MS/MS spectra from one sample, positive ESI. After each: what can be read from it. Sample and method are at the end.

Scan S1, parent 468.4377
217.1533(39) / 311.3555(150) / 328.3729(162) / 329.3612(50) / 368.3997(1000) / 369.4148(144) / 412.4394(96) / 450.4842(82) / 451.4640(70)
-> Ion formula C29H58NO3+; adduct and structure open. A better scan would help confirm this. Eluted at 52.9 min.

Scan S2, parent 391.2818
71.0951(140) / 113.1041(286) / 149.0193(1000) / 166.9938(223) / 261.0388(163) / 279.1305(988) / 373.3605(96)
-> Ion formula probably C24H39O4+. Much of the strong signal is not assigned to this ion. Eluted at 53.0 min.

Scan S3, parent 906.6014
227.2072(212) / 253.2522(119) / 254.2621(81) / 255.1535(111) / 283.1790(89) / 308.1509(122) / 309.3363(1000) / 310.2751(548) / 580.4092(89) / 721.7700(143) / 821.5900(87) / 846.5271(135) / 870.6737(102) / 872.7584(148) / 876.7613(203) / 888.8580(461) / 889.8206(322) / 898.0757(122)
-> Ion formula probably C47H89NO13P+. A better scan would help confirm this. Eluted at 53.0 min.

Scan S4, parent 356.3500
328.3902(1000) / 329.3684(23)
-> Ion formula C22H46NO2+; adduct and structure open. Much of the strong signal is not assigned to this ion. Eluted at 53.2 min.

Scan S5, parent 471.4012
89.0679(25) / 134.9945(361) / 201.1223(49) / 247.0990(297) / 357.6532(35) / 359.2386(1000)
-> Ion formula C28H55O5+; adduct and structure open. A better scan would help confirm this. Much of the strong signal is not assigned to this ion. Eluted at 53.4 min.

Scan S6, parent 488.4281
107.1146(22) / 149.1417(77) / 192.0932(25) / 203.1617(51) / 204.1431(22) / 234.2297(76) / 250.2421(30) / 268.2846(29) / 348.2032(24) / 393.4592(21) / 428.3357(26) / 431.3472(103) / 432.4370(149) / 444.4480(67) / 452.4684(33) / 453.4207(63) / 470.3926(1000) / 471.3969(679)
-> Ion formula probably C28H58NO5+. Eluted at 53.5 min.

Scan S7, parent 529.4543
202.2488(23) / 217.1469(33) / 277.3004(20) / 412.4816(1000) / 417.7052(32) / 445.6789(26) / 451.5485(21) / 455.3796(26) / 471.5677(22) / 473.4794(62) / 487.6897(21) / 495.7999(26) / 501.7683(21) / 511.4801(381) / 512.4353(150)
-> Ion formula probably C30H61N2O5+. Another ion of the same compound would help confirm this. Much of the strong signal is not assigned to this ion. Eluted at 53.5 min.

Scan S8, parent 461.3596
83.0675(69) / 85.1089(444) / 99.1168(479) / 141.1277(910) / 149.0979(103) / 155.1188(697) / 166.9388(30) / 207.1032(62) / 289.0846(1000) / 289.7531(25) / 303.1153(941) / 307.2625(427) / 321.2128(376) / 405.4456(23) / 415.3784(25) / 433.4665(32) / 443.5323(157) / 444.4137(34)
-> Ion formula probably C29H49O4+. Much of the strong signal is not assigned to this ion. Eluted at 53.6 min.

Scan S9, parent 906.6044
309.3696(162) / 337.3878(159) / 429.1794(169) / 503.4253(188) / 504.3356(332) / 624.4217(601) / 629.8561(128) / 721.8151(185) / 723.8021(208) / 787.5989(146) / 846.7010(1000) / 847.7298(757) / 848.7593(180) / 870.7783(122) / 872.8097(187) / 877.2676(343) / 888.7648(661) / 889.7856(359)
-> Ion formula probably C47H89NO13P+. A better scan would help confirm this. Much of the strong signal is not assigned to this ion. Eluted at 54.1 min.

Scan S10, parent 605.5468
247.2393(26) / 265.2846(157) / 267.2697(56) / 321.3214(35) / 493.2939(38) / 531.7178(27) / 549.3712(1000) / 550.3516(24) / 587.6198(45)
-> Ion formula C39H73O4+; adduct and structure open. A better scan would help confirm this. Much of the strong signal is not assigned to this ion. Eluted at 54.2 min.

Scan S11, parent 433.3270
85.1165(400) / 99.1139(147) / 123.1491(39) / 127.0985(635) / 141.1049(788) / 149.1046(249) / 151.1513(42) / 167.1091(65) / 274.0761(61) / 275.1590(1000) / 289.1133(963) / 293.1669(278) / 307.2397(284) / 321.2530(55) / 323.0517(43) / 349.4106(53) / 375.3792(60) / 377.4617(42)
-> Ion formula C27H45O4+; adduct and structure open. A better scan would help confirm this. Much of the strong signal is not assigned to this ion. Eluted at 54.3 min.

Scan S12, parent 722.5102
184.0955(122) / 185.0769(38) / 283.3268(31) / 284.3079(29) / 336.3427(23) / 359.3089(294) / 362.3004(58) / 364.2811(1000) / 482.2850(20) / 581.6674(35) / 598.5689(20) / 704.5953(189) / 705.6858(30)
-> Ion formula C41H73NO7P+; adduct and structure open. A better scan would help confirm this. Eluted at 54.3 min.

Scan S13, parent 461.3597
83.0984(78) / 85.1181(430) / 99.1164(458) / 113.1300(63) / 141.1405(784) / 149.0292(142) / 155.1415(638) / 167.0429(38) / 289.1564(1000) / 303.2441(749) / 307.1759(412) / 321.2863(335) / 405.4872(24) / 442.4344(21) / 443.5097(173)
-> Ion formula probably C29H49O4+. A better scan would help confirm this. Much of the strong signal is not assigned to this ion. Eluted at 54.6 min.

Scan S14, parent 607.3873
495.2737(107) / 551.3239(1000) C34H48O4P+ (C4H8 lost) / 552.1202(26)
-> C38H56O4P+; most likely C38H55O4P as [M+H]+. No structure assigned. A better scan would help confirm this. Eluted at 54.7 min.
Candidates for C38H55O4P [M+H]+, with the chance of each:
  0.13 CC(C)(C)c1ccc(OP(=O)(Oc2ccc(C(C)(C)C)cc2C(C)(C)C)Oc2ccc(C(C)(C)C)cc2C(C)(C)C)cc1 (in silico)
  0.03 (2-tert-butylphenyl) bis(2,4-ditert-butylphenyl) phosphate, CC(C)(C)c1ccc(OP(=O)(Oc2ccccc2C(C)(C)C)Oc2ccc(C(C)(C)C)cc2C(C)(C)C)c(C(C)(C)C)c1
  0.84 not listed

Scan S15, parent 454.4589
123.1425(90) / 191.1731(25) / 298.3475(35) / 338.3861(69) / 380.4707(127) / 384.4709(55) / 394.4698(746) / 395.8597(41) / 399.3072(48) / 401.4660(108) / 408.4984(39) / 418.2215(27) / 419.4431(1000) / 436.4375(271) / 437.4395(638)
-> Ion formula probably C29H60NO2+. Much of the strong signal is not assigned to this ion. Eluted at 54.8 min.

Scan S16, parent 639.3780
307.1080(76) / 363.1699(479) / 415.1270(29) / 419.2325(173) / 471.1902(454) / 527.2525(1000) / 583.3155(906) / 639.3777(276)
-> Neutral losses: C4H8 to 583.3155. Tentative formulas, best first: C38H56O6P+ (score 0.21, explains 100%). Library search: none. Eluted at 55.0 min.

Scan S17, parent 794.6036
184.0508(975) / 185.0597(181) C12H9O2+ / 186.0369(52) / 611.5772(112) / 651.6134(74) / 652.6537(129) / 653.6192(1000) C45H81O2+ (CH4NO5P lost) / 735.5659(673) C44H80O6P+ (C2H5NO lost)
-> A weak lead: PC 38:3, C46H86NO8P, [M+H-H2O]+. Eluted at 55.2 min.

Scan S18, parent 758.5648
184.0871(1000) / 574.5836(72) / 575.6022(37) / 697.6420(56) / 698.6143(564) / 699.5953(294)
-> Probably PC 34:2, C42H80NO8P, as [M+H]+. Eluted at 55.4 min.

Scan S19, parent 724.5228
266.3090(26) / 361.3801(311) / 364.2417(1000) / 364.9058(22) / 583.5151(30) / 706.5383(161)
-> Ion formula probably C41H75NO7P+. A better scan would help confirm this. Eluted at 55.4 min.

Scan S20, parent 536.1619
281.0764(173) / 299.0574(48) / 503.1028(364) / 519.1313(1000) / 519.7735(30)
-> Likely siloxane background ion. A better scan would help confirm this. Eluted at 55.5 min.

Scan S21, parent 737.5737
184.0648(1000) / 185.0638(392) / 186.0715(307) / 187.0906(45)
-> Ion formula probably C39H82N2O8P+. A better scan would help confirm this. Eluted at 55.5 min.

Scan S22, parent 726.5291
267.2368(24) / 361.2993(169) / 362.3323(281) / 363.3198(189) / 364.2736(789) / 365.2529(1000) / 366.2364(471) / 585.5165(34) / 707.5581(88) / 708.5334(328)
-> Ion formula probably C41H75NO7P+. What was isolated is the M+2 isotope of that ion. Eluted at 55.6 min.

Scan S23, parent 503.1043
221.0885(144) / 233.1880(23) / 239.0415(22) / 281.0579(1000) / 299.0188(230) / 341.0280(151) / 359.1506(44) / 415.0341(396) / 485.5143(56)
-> Likely siloxane background ion. A better scan would help confirm this. Eluted at 55.6 min.

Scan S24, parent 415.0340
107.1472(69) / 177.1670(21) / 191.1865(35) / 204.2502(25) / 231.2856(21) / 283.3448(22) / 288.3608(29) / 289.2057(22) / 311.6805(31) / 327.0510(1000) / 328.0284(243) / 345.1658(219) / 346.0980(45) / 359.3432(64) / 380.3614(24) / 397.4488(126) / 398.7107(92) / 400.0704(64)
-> Likely inorganic or metal-containing ion. A better scan would help confirm this. Eluted at 55.7 min.

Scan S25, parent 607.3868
383.1391(57) C22H24O4P+ / 439.2012(354) C26H32O4P+ (C12H24 lost) / 495.2634(1000) C30H40O4P+ (C8H16 lost) / 551.3264(138) C34H48O4P+ (C4H8 lost)
-> C38H56O4P+; most likely C38H55O4P as [M+H]+. No structure assigned. Eluted at 55.7 min.
Candidates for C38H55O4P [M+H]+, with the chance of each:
  0.16 CC(C)(C)c1ccc(OP(=O)(Oc2ccc(C(C)(C)C)cc2C(C)(C)C)Oc2ccc(C(C)(C)C)cc2C(C)(C)C)cc1 (in silico)
  0.04 (2-tert-butylphenyl) bis(2,4-ditert-butylphenyl) phosphate, CC(C)(C)c1ccc(OP(=O)(Oc2ccccc2C(C)(C)C)Oc2ccc(C(C)(C)C)cc2C(C)(C)C)c(C(C)(C)C)c1
  0.80 not listed

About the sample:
Sample origin: Homo sapiens
MS platform: LTQ Orbitrap Velos
Preparation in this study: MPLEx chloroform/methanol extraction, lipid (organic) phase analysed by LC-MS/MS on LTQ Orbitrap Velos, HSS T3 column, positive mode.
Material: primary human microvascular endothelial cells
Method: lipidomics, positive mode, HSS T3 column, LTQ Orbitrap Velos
Extract: MPLEx chloroform phase (lipids)
Time: 12 h
Treatment: icMERS-CoV infection
Project: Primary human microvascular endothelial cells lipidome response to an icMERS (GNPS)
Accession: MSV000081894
